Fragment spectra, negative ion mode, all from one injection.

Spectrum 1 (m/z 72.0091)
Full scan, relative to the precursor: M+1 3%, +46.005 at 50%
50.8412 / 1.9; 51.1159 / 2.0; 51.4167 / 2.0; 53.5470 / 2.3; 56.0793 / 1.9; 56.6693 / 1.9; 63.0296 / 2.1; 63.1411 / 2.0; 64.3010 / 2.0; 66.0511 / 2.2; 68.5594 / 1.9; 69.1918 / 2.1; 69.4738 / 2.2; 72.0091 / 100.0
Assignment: Ion formula C2H2NO2-; adduct and structure open. Possibly formed in the source. It comes off at 280 s. Collision energy 40.

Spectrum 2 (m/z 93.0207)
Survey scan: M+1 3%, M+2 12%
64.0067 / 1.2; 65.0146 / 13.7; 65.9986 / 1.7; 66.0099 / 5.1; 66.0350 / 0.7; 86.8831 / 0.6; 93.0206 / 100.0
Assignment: Likely formula C3H2N4 ([M-H]-, ion C3HN4-). It comes off at 282 s. Collision energy 40.

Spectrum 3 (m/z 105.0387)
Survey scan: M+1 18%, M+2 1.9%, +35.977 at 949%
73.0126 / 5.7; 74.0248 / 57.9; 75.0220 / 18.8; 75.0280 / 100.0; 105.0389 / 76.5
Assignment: Ion formula C3H6NO3-; adduct and structure open. What was isolated is the M+1 isotope of that ion. It comes off at 283 s. Collision energy 40.

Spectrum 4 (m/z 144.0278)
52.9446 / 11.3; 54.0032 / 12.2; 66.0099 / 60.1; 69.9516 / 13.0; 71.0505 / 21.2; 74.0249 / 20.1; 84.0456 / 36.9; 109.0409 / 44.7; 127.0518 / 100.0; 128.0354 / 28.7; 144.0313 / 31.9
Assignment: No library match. Formula: undetermined. Fragments with one fitting formula: 74.0249 C2H4NO2-. The spectrum may be mixed. It comes off at 284 s. Collision energy 40.

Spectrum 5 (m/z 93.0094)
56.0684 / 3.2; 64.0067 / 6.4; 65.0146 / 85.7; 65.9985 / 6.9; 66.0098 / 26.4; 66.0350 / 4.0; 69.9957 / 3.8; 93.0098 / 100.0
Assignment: Likely formula C4H2N2O ([M-H]-, ion C4HN2O-). The spectrum may be mixed. It comes off at 289 s. Collision energy 40.
Possible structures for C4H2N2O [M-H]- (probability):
  0.11 2-(hydroxymethylidene)propanedinitrile, N#CC(C#N)=CO
  0.07 2-cyanoacetyl cyanide, N#CCC(=O)C#N (in silico)
  0.04 O=c1c2nc[nH]c12 (in silico)
  0.78 something else
Peak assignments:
  93.0098 precursor
  65.9985 C3NO- (loss of HCN)
  65.0146 C3HN2- (loss of CO)

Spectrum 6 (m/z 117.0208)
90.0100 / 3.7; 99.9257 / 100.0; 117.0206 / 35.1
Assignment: Reads as inorganic or metal-containing ion. The spectrum may be mixed. It comes off at 290 s. Collision energy 40.

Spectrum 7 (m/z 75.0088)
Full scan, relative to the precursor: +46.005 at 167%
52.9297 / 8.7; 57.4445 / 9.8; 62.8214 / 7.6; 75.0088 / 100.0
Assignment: Ion formula C2H3O3-; adduct and structure open. Another ion of the same compound would help confirm this. It comes off at 295 s. Collision energy 40.

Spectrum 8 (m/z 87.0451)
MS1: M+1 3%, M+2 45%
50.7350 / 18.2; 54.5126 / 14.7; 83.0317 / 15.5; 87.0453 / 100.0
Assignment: Ion formula C4H7O2-; adduct and structure open. Possibly formed in the source. It comes off at 298 s. Collision energy 30.

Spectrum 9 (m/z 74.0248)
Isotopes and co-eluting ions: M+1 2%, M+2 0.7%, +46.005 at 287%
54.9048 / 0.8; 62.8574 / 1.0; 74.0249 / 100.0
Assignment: Best ion formula, uncertain: C2H4NO2-. Possibly formed in the source. It comes off at 302 s. Collision energy 20.

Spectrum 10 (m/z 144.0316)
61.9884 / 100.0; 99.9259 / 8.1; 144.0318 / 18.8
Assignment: Best ion formula, uncertain: C6H2N5-. Some main peaks are unassigned, so the spectrum may be mixed. The spectrum may be mixed. It comes off at 302 s. Collision energy 40.

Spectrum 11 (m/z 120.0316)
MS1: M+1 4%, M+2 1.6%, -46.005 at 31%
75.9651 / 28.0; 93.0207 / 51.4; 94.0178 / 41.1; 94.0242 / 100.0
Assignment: Ion formula C4H2N5-; adduct and structure open. Some main peaks are unassigned, so the spectrum may be mixed. It comes off at 305 s. Collision energy 40.

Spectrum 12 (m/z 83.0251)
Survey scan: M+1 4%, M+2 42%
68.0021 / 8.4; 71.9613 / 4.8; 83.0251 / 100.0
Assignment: Ion formula C3H3N2O-; adduct and structure open. Possibly formed in the source. It comes off at 306 s. Collision energy 40.
Peak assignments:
  83.0251 precursor
  68.0021 C2N2O-•

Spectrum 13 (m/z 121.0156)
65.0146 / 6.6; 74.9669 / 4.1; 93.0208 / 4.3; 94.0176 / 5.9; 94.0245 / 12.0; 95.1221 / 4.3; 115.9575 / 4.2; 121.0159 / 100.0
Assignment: Best ion formula, uncertain: C4HN4O-. The spectrum may be mixed. It comes off at 306 s. Collision energy 40.

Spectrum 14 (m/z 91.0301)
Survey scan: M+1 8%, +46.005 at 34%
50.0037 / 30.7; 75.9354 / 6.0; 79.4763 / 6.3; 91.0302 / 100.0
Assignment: Likely formula C5H4N2 ([M-H]-, ion C5H3N2-). A better scan would help confirm this. It comes off at 307 s. Collision energy 40.
Possible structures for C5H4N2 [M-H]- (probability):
  0.25 Pyrrole-2-carbonitrile, N#Cc1ccc[nH]1
  0.03 1H-pyrrole-3-carbonitrile, N#Cc1cc[nH]c1
  0.72 something else
Peak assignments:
  91.0302 precursor
  50.0037 C3N- (loss of C2H3N)

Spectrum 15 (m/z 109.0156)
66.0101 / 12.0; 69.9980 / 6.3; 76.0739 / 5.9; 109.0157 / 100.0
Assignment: Likely formula C3H2N4O ([M-H]-, ion C3HN4O-). It comes off at 309 s. Collision energy 40.

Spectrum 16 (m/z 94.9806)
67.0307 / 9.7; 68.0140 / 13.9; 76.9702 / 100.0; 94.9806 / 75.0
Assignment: Best ion formula, uncertain: CH3O3S-. It comes off at 312 s. Collision energy 40.
Possible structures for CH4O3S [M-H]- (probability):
  0.29 hydroxymethanesulfinic acid, O=S(O)CO
  0.16 C=S(=O)(O)O
  0.55 something else
Peak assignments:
  94.9806 precursor
  76.9702 CHO2S- (loss of H2O)

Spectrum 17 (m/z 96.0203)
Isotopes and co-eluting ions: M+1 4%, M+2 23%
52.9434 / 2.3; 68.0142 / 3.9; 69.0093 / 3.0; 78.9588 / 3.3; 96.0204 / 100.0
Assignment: Likely formula C3H3N3O ([M-H]-, ion C3H2N3O-). It comes off at 317 s. Collision energy 40.

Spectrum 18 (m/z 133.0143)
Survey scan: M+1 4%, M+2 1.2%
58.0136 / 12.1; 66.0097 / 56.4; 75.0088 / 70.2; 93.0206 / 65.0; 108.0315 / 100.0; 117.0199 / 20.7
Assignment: Likely formula C4H6O5 ([M-H]-, ion C4H5O5-). It comes off at 320 s. Collision energy 10.

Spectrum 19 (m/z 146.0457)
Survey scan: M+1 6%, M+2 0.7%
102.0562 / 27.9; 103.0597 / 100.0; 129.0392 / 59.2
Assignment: Ion formula C5H8NO4-; adduct and structure open. Some main peaks are unassigned, so the spectrum may be mixed. It comes off at 321 s. Collision energy 40.

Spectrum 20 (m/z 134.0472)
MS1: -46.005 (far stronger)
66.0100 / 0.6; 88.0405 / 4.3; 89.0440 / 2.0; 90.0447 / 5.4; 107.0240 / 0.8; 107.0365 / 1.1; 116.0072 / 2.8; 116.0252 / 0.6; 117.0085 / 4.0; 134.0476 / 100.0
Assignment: Ion formula C5H4N5-; adduct and structure open. A better scan would help confirm this. It comes off at 322 s. Collision energy 10.

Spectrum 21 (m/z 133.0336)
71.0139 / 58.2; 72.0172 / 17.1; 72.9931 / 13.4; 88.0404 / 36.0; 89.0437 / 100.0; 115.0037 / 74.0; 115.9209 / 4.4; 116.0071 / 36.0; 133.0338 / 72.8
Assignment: Ion formula C4H6NO4-; adduct and structure open. What was isolated is the M+1 isotope of that ion. The spectrum may be mixed. It comes off at 322 s. Collision energy 40.

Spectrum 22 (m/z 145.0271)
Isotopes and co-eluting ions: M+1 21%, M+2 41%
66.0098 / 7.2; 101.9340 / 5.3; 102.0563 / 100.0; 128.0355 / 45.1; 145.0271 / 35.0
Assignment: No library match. Formula: undetermined. It comes off at 323 s. Collision energy 40.

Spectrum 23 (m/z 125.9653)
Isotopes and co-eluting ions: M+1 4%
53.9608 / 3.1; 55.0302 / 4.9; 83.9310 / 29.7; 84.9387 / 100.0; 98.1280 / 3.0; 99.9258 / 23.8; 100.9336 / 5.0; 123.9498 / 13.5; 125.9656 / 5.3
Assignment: Reads as inorganic or metal-containing ion. It comes off at 323 s. Collision energy 40.

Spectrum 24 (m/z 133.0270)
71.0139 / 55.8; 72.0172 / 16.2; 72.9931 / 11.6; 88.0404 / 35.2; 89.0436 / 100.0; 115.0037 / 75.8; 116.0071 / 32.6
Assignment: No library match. Formula: undetermined. Fragments with one fitting formula: 72.9931 C2HO3-, 71.0139 C3H3O2-. The spectrum may be mixed. It comes off at 324 s. Collision energy 40.

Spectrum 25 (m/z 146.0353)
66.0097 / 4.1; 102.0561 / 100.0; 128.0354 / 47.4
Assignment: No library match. Formula: undetermined. The spectrum may be mixed. It comes off at 324 s. Collision energy 40.

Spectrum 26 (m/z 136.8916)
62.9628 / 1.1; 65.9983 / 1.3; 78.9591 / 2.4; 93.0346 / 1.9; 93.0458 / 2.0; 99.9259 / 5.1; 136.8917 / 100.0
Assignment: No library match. Formula: undetermined. It comes off at 325 s. Collision energy 40.

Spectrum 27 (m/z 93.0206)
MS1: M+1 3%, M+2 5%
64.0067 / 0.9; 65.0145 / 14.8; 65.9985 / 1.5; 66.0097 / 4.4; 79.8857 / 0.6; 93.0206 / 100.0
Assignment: Likely formula C3H2N4 ([M-H]-, ion C3HN4-). It comes off at 326 s. Collision energy 40.

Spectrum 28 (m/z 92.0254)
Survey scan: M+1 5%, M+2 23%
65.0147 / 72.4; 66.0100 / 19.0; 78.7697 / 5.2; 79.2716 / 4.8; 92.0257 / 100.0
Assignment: Likely formula C4H3N3 ([M-H]-, ion C4H2N3-). It comes off at 327 s. Collision energy 40.
Peak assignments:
  92.0257 precursor
  65.0147 C3HN2- (loss of HCN)

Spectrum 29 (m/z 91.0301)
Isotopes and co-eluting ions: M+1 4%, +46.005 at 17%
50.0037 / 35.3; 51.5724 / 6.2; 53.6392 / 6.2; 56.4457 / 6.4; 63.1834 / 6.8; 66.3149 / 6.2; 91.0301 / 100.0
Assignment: Likely formula C5H4N2 ([M-H]-, ion C5H3N2-). A better scan would help confirm this. It comes off at 328 s. Collision energy 40.
Possible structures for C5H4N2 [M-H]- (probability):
  0.25 Pyrrole-2-carbonitrile, N#Cc1ccc[nH]1
  0.03 1H-pyrrole-3-carbonitrile, N#Cc1cc[nH]c1
  0.72 something else
Peak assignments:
  91.0301 precursor
  50.0037 C3N- (loss of C2H3N)

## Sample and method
Acquired on: Thermo Orbitrap Exploris 120
Preparation in this study: Cells extracted with cold 80% methanol, sonicated, dried and reconstituted. HILIC (Z-HILIC) LC with Orbitrap Exploris 120, negative ESI, full scan m/z 70-1050 at 120000 resolution, data-dependent MS2.
Run details: run type: pooled QC; chromatography: HILIC; Atlantis Premier BEH Z-HILIC Column (2.1 × 100 mm, 1.7 μm); material: Tumor cells
Dataset: Metabolic Flux Analysis of Glycolysis and the Pentose Phosphate Pathway Using U-¹³C-Glucose Stable Isotope Tracing in Wild-type and sgTIGAR HT-29 Cl.16E Cells
